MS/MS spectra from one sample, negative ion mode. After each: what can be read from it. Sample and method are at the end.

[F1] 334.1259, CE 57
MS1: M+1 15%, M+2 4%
{"MZ": [334.125,128.035,153.066,272.124,141.066,74.024,104.034,247.093,316.115,127.087,185.057,142.866,141.078,167.046], "ab": [100,70,41,41,38,31,29,27,25,20,18,14,14,13], "annotation": ["C12H20N3O8- (precursor)","C5H6NO3-","C7H9N2O2-","C11H18N3O5- loss of CH2O3","C6H9N2O2-","C2H4NO2-","C3H6NO3-","C9H15N2O6- loss of C3H5NO2","C12H18N3O7- loss of H2O","C6H11N2O-","C7H9N2O4-","","","C7H7N2O3-"]}
Interpretation: Tentatively Thr-Glu-Ser, CC(O)C(N)C(=O)NC(CCC(=O)O)C(=O)NC(CO)C(=O)O or a related isomer (C12H21N3O8, [M-H]-). Likely class: Polypeptides. (p = 0.57). Retention time: 3.0 min.
Possible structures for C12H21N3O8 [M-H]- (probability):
  0.57 Thr-Glu-Ser, CC(O)C(N)C(=O)NC(CCC(=O)O)C(=O)NC(CO)C(=O)O
  0.43 not listed

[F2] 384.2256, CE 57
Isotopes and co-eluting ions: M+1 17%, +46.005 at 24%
{"MZ": [384.226,185.093,88.040,160.173,262.292,332.004,63.095], "ab": [100,46,31,16,15,15,13], "annotation": ["C17H30N5O5- (precursor)","C8H13N2O3-","C3H6NO2-","","","",""]}
Interpretation: C17H30N5O5-; most likely C17H31N5O5 as [M-H]-. No structure assigned. Likely class: Polypeptides. This scan alone may not settle the call. (p = 0.89). Retention time: 3.0 min.
Possible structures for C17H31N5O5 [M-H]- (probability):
  0.09 CC(NC(=O)C1CCCN1C(=O)C(C)NC(=O)C(N)CCCCN)C(=O)O (in silico)
  0.03 CC(N)C(=O)NC(CCCCN)C(=O)N1CCCC1C(=O)NC(C)C(=O)O (in silico)
  0.88 not listed

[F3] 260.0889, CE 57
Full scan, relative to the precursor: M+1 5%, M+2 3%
{"MZ": [113.035,242.080,145.061,260.087,96.008,127.050,131.045,114.018,109.040,101.071,69.079], "ab": [100,83,80,62,45,37,35,25,24,23,19], "annotation": ["C4H5N2O2-","","C5H9N2O3-","C9H14N3O6- (precursor)","C4H2NO2-","C5H7N2O2-","C4H7N2O3-","C4H4NO3-","C5H5N2O-","C4H9N2O-",""]}
Interpretation: C9H14N3O6-; most likely C9H15N3O6 as [M-H]-. No structure assigned. Likely class: Carboxylic acids and derivatives. (p = 0.99). Retention time: 3.0 min.
Possible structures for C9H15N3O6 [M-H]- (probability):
  0.29 aspartylglutamine, NC(=O)CCC(NC(=O)C(N)CC(=O)O)C(=O)O
  0.13 glu-asn, NC(=O)CC(NC(=O)C(N)CCC(=O)O)C(=O)O
  0.58 not listed

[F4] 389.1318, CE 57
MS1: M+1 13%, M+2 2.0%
{"MZ": [371.121,128.035,354.094,389.131,102.055,113.035,146.046,242.079,127.050,55.925,96.009,173.164,115.138], "ab": [100,54,41,33,28,24,17,16,16,13,13,12,12], "annotation": ["C14H19N4O8- loss of H2O","C5H6NO3-","C14H16N3O8- loss of H2O + NH3","C14H21N4O9- (precursor)","C4H8NO2-","C4H5N2O2-","C5H8NO4-","","C5H7N2O2-","","C4H2NO2-","",""]}
Interpretation: Tentatively Asp-Gln-Glu, NC(=O)CCC(NC(=O)C(N)CC(=O)O)C(=O)NC(CCC(=O)O)C(=O)O or a related isomer (C14H22N4O9, [M-H]-). Likely class: Polypeptides. (p = 0.57). Retention time: 3.0 min.
Possible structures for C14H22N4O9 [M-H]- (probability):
  0.57 Asp-Gln-Glu, NC(=O)CCC(NC(=O)C(N)CC(=O)O)C(=O)NC(CCC(=O)O)C(=O)O
  0.04 Asn-Glu-Glu, NC(=O)CC(N)C(=O)NC(CCC(=O)O)C(=O)NC(CCC(=O)O)C(=O)O
  0.39 not listed

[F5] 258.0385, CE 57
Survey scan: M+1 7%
{"MZ": [78.958,171.006,258.039,96.968], "ab": [100,56,13,5], "annotation": ["O3P-","C3H8O6P- loss of C3H5NO2","C6H13NO8P- (precursor)","H2O4P-"]}
Interpretation: [M-H]- of C6H14NO8P; best candidate, uncertain: glycero-3-phosphoserine, NC(COP(=O)(O)OCC(O)CO)C(=O)O. Likely class: Glycerophospholipids. (p = 0.64). Retention time: 3.0 min.
Possible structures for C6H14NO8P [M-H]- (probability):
  0.64 glycero-3-phosphoserine, NC(COP(=O)(O)OCC(O)CO)C(=O)O
  0.05 NC(COP(=O)(O)OC(CO)CO)C(=O)O
  0.31 not listed

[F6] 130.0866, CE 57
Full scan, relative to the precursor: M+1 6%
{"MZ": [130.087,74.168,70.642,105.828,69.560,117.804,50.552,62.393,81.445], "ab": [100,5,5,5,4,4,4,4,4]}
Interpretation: Best ion formula, uncertain: C6H12NO2-. This scan alone may not settle the call. Retention time: 3.0 min.

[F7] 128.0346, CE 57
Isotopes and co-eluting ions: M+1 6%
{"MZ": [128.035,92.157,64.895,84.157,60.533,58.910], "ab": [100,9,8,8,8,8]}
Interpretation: Best ion formula, uncertain: C5H6NO3-. Possibly formed in the source. Retention time: 3.0 min.

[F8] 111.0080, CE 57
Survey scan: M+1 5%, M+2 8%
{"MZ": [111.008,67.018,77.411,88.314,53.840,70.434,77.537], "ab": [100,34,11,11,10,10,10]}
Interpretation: The ion is C5H3O3-. This scan alone may not settle the call. Retention time: 3.0 min.

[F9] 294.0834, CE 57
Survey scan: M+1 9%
{"MZ": [132.029,88.039,204.050,294.085,235.838,189.200,115.997], "ab": [100,28,17,8,7,6,6], "annotation": ["C4H6NO4-","C3H6NO2-","C7H10NO6- loss of C3H6O3","","","","C3H2NO4-"]}
Interpretation: [M-H]- of C10H17NO9; best candidate, uncertain: O=C(O)CC(NCC(=O)C(O)C(O)C(O)CO)C(=O)O. Likely class: Carboxylic acids and derivatives. (p = 0.51). Retention time: 3.0 min.
Possible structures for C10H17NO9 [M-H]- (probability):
  0.51 O=C(O)CC(NCC(=O)C(O)C(O)C(O)CO)C(=O)O
  0.04 O=C(O)CC(NCC1(O)OC(CO)C(O)C1O)C(=O)O
  0.45 not listed

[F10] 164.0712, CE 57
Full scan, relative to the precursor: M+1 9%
{"MZ": [147.044,164.071,72.008,60.248], "ab": [100,77,33,7], "annotation": ["C9H7O2- loss of NH3","C9H10NO2- (precursor)","C2H2NO2- loss of C7H8",""]}
Interpretation: Best structure, with high confidence: Phenylalanine, NC(Cc1ccccc1)C(=O)O (C9H11NO2, [M-H]-). Likely class: Carboxylic acids and derivatives. (p = 0.97). Retention time: 3.0 min.
Possible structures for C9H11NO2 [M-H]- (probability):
  0.97 Phenylalanine, NC(Cc1ccccc1)C(=O)O
  0.03 not listed

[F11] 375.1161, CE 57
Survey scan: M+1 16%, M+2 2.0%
{"MZ": [357.104,127.051,242.078,128.035,113.035,96.008,340.078,375.112,58.928,84.880,84.968,86.055,78.941], "ab": [100,55,42,42,39,36,29,28,25,24,24,23,21], "annotation": ["C13H17N4O8- loss of H2O","C5H7N2O2-","","C5H6NO3-","C4H5N2O2-","C4H2NO2-","C13H14N3O8- loss of H2O + NH3","C13H19N4O9- (precursor)","","","","",""]}
Interpretation: [M-H]- of C13H20N4O9; probably Asp-Glu-Asn, NC(=O)CC(NC(=O)C(CCC(=O)O)NC(=O)C(N)CC(=O)O)C(=O)O or a near isomer. Likely class: Polypeptides. (p = 0.70). Retention time: 3.0 min.
Possible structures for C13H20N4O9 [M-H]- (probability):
  0.70 Asp-Glu-Asn, NC(=O)CC(NC(=O)C(CCC(=O)O)NC(=O)C(N)CC(=O)O)C(=O)O
  0.30 not listed

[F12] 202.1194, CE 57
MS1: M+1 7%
{"MZ": [202.119,145.097,158.129,73.040,74.024,104.941,114.025], "ab": [100,49,37,15,6,3,3], "annotation": ["C8H16N3O3- (precursor)","C6H13N2O2- loss of C2H3NO","C7H16N3O- loss of CO2","C2H5N2O-","C2H4NO2-","",""]}
Interpretation: [M-H]- of C8H17N3O3; probably GK dipeptide, NCCCCC(NC(=O)CN)C(=O)O or a near isomer. Likely class: Carboxylic acids and derivatives. (p = 0.72). Retention time: 3.0 min.
Possible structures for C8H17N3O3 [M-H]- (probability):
  0.72 GK dipeptide, NCCCCC(NC(=O)CN)C(=O)O
  0.03 N(6)-glycyl-lysine, NCC(=O)NCCCCC(N)C(=O)O
  0.25 not listed

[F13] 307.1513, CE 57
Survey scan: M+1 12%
{"MZ": [145.098,217.119,101.024,188.041,170.825], "ab": [100,15,5,5,5], "annotation": ["C6H13N2O2-","C9H17N2O4- loss of C3H6O3","C4H5O3-","",""]}
Interpretation: [M-H]- of C12H24N2O7, probably fructosyl-lysine, NC(CCCCNCC(=O)C(O)C(O)C(O)CO)C(=O)O. Likely class: Carboxylic acids and derivatives. (p = 0.85). Retention time: 3.0 min.
Possible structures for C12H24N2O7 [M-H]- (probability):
  0.85 fructosyl-lysine, NC(CCCCNCC(=O)C(O)C(O)C(O)CO)C(=O)O
  0.15 not listed

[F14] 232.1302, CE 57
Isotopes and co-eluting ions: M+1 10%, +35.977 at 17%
{"MZ": [232.130,202.120,145.097,158.129,99.925,73.040,170.129,51.049,51.052], "ab": [100,89,77,29,10,9,6,5,4], "annotation": ["C9H18N3O4- (precursor)","C8H16N3O3- loss of CH2O","C6H13N2O2- loss of C3H5NO2","C7H16N3O- loss of C2H2O3","","C2H5N2O-","C8H16N3O- loss of CH2O3","",""]}
Interpretation: Tentatively Seryl-lysine, NCCCCC(NC(=O)C(N)CO)C(=O)O or a related isomer (C9H19N3O4, [M-H]-). Likely class: Carboxylic acids and derivatives. (p = 0.69). Retention time: 3.0 min.
Possible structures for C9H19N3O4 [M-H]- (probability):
  0.69 Seryl-lysine, NCCCCC(NC(=O)C(N)CO)C(=O)O
  0.31 not listed

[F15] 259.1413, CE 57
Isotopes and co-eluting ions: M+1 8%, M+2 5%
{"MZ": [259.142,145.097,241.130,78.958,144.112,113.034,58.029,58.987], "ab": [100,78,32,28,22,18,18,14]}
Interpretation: Mass differences fit H2O to 241.130. Retention time: 3.0 min.

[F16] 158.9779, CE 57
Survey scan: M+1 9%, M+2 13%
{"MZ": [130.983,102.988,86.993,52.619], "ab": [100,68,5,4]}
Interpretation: Probably not a sample metabolite as such: magnesium adduct ion, MgC3H3O6-. (p = 0.86). Retention time: 3.1 min.

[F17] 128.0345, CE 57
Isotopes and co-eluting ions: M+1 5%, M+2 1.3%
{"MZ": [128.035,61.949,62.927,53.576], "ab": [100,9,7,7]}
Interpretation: Best ion formula, uncertain: C5H6NO3-. This scan alone may not settle the call. Retention time: 3.1 min.

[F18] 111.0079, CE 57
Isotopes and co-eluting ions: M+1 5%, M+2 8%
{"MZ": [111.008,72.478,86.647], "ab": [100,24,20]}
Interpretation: The ion is C5H3O3-. This scan alone may not settle the call. Retention time: 3.1 min.

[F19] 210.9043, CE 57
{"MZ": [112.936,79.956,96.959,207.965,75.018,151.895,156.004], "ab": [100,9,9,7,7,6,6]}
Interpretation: Likely inorganic or metal-containing ion. (p = 0.80). Retention time: 3.1 min.

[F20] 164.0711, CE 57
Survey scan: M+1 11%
{"MZ": [164.071,147.044,72.008,84.013,81.935,99.080,144.859,59.059], "ab": [100,96,39,10,10,9,9,9], "annotation": ["C9H10NO2- (precursor)","C9H7O2- loss of NH3","C2H2NO2- loss of C7H8","","","","",""]}
Interpretation: [M-H]- of C9H11NO2; best candidate, uncertain: Phenylalanine, NC(Cc1ccccc1)C(=O)O. Likely class: Carboxylic acids and derivatives. (p = 0.52). Retention time: 3.1 min.
Possible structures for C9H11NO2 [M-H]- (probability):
  0.52 Phenylalanine, NC(Cc1ccccc1)C(=O)O
  0.48 not listed

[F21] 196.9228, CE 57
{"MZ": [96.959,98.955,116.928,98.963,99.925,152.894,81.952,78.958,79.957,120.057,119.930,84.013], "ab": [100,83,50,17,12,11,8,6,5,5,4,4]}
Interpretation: Likely inorganic or metal-containing ion. (p = 0.80). Retention time: 3.1 min.

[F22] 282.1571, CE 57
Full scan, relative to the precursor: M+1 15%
{"MZ": [282.157,145.098,108.056,110.072,215.038,223.150], "ab": [100,32,20,20,19,18], "annotation": ["C12H20N5O3- (precursor)","C6H13N2O2-","C5H6N3-","C5H8N3-","",""]}
Interpretation: C12H20N5O3-; most likely C12H21N5O3 as [M-H]-. No structure assigned. Likely class: Carboxylic acids and derivatives. This scan alone may not settle the call. (p = 0.92). Retention time: 3.1 min.
Possible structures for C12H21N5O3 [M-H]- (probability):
  0.16 Histidinyl-Lysine, NCCCCC(NC(=O)C(N)Cc1c[nH]cn1)C(=O)O
  0.03 lysylhistidine, NCCCCC(N)C(=O)NC(Cc1cnc[nH]1)C(=O)O
  0.81 not listed

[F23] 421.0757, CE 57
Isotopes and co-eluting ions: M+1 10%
{"MZ": [78.958,421.075,105.971,336.219], "ab": [100,82,46,39], "annotation": ["O3P-","C12H22O14P- (precursor)","",""]}
Interpretation: Best ion formula, uncertain: C12H22O14P-. (p = 0.52). Retention time: 3.1 min.
Possible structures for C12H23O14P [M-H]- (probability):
  0.11 O=P(O)(O)OC1C(O)C(CO)OC(OC2OC(CO)C(O)C(O)C2O)C1O
  0.89 not listed

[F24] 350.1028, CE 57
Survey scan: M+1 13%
{"MZ": [350.102,171.077,128.034,79.993], "ab": [100,89,86,50], "annotation": ["C12H20N3O7S- (precursor)","C7H11N2O3-","C5H6NO3-",""]}
Interpretation: Best ion formula, uncertain: C12H20N3O7S-. (p = 0.54). Retention time: 3.1 min.
Possible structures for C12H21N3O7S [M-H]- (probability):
  0.37 Thr-Cys-Glu, CC(O)C(N)C(=O)NC(CS)C(=O)NC(CCC(=O)O)C(=O)O
  0.63 not listed

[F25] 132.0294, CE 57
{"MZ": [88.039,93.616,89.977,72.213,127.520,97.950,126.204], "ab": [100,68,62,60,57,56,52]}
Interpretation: Best ion formula, uncertain: C4H6NO4-. Some main peaks are unassigned, so the spectrum may be mixed. Retention time: 3.1 min.

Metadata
Mass spectrometer: Thermo Q Exactive HF hybrid Orbitrap
Preparation in this study: Drugs (64 mM DMSO stocks) added to BHI at 20 µM; supernatant 20 µL extracted; HILIC (BEH Amide), Q Exactive HF, ESI+ and ESI-, full MS-ddMS2, 60-900 m/z; MS-DIAL.
Treatment: Nalidixicacid
Medium: Brain Heart Infusion
Dose: 20 µM
Material: bacterial growth medium
Run type: medium control
Study: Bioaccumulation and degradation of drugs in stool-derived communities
